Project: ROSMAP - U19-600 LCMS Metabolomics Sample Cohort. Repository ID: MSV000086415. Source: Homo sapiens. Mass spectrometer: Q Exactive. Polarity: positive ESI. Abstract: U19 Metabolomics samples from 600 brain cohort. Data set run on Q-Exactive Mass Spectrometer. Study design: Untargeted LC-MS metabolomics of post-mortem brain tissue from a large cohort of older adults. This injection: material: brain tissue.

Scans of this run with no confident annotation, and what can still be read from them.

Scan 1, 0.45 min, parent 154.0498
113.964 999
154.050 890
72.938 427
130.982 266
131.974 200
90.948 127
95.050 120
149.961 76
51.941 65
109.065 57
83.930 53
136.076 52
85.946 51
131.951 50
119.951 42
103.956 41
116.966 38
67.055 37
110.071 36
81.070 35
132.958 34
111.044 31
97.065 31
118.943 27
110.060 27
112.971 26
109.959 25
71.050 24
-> Ion formula probably C7H8NO3+. Much of the strong signal is not assigned to this ion.

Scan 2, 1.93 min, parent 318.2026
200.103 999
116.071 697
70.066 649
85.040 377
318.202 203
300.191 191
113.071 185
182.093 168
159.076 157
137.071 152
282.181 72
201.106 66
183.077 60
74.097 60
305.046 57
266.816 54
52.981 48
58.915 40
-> Fragments: 200.103 C8H14N3O3+, 116.071 C5H10NO2+, 70.066 C4H8N+. Ion formula probably C14H28N3O5+.

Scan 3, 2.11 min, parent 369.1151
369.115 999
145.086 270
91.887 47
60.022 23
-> Ion formula probably C15H22NaO9+. Possibly formed in the source.

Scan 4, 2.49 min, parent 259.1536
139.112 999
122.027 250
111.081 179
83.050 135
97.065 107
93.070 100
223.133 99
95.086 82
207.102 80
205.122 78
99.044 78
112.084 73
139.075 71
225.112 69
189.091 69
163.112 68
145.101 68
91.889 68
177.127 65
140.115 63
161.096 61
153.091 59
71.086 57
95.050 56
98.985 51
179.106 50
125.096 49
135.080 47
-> Fragments: 139.112 C9H15O+, 111.081 C7H11O+. Likely formula C13H22O5 ([M+H]+, ion C13H23O5+).

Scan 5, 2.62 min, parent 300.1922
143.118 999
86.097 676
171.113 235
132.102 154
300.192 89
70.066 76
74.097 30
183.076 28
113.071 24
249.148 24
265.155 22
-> Ion formula probably C14H26N3O4+. A better scan would help confirm this.

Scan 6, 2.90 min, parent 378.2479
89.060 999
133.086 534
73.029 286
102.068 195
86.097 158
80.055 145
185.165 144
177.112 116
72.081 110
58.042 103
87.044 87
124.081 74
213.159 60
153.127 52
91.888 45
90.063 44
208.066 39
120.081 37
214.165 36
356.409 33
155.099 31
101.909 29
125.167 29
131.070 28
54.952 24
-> Tentative formulas, best first: C18H36NO7+ (score 0.57, explains 51%). Assuming C18H36NO7+: assigned ions: 177.112 C8H17O4+, 153.127 C10H17O+, 133.086 C6H13O3+, 89.060 C4H9O2+, 87.044 C4H7O2+, 73.029 C3H5O2+.

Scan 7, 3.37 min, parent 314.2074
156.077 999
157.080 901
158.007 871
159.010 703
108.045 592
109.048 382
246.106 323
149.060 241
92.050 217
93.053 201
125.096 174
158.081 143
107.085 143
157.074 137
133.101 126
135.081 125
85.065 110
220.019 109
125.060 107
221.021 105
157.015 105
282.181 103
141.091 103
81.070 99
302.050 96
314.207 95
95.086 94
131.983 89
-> Precursor loses CH4O to 282.181. Low-mass fragments fit 156.077 C6H10N3O2+, 125.096 C8H13O+, 108.045 C6H6NO+, 107.085 C8H11+, 92.050 C6H6N+.

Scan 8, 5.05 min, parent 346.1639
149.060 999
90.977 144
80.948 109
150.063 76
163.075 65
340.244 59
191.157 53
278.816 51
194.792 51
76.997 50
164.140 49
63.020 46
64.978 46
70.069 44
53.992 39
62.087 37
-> Tentative formulas, best first: C19H24NO5+ (score 0.09, explains 27%).

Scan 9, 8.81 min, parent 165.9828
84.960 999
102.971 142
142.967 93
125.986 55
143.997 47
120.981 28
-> Likely inorganic or metal-containing ion.
